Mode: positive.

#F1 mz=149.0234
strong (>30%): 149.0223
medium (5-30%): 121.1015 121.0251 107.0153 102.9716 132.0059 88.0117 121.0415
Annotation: Tentative composition C8H5O3+. tR 32 s.

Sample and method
Instrument: maXis
Study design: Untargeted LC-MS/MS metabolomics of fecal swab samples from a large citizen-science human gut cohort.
Sample metadata: run type: blank
Study: AmericanGut3K dataset
Tags: Fecal
